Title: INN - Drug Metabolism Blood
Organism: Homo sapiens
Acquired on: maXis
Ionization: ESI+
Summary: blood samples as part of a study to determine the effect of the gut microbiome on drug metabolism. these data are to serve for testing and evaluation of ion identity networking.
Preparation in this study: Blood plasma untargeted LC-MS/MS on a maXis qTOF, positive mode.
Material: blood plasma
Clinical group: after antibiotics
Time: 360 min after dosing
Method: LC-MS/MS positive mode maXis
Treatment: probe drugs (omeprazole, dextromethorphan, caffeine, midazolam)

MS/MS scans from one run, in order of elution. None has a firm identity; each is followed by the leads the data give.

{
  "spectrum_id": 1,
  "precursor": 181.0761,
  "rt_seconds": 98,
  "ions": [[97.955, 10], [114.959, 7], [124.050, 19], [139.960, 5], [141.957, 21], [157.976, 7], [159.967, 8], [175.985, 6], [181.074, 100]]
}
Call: Likely inorganic or metal-containing ion. This scan alone may not settle the call.

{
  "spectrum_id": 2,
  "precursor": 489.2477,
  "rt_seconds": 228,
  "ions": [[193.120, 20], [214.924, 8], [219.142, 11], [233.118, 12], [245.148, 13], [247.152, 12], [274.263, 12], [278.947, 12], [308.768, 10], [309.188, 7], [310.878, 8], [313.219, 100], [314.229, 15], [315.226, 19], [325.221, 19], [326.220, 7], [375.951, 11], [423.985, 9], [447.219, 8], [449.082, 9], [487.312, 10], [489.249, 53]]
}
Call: Tentative composition C27H37O8+.

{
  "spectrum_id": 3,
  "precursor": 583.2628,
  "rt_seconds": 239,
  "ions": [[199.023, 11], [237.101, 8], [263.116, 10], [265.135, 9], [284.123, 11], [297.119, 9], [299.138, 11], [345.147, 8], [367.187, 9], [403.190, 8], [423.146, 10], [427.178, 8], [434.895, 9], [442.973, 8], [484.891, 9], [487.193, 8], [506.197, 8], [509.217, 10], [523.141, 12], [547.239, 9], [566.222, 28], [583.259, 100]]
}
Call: Tentative composition C33H35N4O6+. This scan alone may not settle the call.
Annotated peaks: 583.259 = C33H35N4O6+ (precursor) | 566.222 = C33H32N3O6+ (NH3 lost) | 547.239 = C33H31N4O4+ (2 H2O lost) | 509.217 = C30H29N4O4+ (C3H6O2 lost) | 506.197 = C32H28NO5+ (CH7N3O lost) | 487.193 = C27H27N4O5+ (C6H8O lost) | 297.119 = C12H17N4O5+ | 284.123 = C12H18N3O5+ | 265.135 = C17H17N2O+ | 237.101 = C15H13N2O+

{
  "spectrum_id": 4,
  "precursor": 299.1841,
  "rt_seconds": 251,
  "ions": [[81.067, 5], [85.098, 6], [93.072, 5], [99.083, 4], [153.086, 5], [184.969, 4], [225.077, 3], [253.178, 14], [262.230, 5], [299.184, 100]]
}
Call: Neutral losses: CH2O2 to 253.178. Low-mass fragments fit 93.072 C7H9+.

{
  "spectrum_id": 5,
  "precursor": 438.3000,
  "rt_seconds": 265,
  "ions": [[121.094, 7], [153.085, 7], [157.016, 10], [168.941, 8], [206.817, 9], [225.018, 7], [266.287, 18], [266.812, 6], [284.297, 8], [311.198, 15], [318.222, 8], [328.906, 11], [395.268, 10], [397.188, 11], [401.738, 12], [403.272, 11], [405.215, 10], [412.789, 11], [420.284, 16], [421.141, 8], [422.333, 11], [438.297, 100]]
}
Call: Tentative composition C21H45NO6P+. This scan alone may not settle the call.

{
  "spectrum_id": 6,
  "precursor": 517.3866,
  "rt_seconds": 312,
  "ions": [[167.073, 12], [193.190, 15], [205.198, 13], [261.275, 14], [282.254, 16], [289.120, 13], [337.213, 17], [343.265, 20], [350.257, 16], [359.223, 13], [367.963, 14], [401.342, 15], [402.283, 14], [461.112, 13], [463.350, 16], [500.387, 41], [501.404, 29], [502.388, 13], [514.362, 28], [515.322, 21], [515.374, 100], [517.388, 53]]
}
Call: Tentative composition C32H53O5+. This scan alone may not settle the call.

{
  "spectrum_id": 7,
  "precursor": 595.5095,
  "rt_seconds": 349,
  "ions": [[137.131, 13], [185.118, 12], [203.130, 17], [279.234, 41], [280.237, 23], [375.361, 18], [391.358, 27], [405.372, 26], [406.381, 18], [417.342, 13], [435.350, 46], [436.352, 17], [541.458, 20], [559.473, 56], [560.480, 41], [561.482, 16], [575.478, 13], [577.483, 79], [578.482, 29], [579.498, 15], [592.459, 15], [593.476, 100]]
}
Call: Neutral losses: NH3 to 578.482.

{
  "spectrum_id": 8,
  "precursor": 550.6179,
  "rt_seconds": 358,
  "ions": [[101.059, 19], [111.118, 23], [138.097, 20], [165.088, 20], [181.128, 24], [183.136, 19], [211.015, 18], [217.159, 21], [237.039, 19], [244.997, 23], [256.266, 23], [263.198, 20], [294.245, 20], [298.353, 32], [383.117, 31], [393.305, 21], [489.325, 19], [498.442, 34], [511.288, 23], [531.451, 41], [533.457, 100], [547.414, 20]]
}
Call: Low-mass fragments fit 111.118 C8H15+.

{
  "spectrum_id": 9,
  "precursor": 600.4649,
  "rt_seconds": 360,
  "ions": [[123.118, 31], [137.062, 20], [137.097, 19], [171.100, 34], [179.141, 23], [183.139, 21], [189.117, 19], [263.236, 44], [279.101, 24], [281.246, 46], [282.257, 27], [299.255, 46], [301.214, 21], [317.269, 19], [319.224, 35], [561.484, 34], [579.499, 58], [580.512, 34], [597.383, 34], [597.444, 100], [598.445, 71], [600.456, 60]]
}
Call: Low-mass fragments fit 123.118 C9H15+.

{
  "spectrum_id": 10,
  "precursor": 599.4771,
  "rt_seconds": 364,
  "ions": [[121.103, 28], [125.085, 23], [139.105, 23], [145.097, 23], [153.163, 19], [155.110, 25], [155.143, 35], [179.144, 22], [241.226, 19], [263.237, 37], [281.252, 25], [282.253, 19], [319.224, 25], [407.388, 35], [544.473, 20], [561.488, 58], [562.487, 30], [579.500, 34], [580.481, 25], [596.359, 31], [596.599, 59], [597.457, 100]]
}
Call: Low-mass fragments fit 153.163 C11H21+.

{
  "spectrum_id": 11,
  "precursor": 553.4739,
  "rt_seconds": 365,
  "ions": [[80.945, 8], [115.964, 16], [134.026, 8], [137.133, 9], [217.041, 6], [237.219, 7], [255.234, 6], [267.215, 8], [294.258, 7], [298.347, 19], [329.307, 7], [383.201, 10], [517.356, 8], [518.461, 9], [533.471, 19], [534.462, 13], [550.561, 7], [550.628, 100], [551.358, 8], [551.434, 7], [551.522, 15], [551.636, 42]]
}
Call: Neutral losses: HF to 533.471. Low-mass fragments fit 137.133 C10H17+.

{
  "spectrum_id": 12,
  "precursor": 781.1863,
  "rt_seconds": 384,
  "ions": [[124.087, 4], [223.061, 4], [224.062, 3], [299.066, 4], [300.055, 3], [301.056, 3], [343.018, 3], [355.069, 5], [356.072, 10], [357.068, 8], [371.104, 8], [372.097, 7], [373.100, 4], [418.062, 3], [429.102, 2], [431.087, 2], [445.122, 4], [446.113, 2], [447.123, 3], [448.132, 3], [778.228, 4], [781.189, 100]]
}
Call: Unknown.

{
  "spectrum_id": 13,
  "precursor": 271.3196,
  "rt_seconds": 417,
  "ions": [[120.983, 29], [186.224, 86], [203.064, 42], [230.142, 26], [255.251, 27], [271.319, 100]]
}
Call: Tentative composition C18H40N+. What was isolated is the M+1 isotope of that ion.
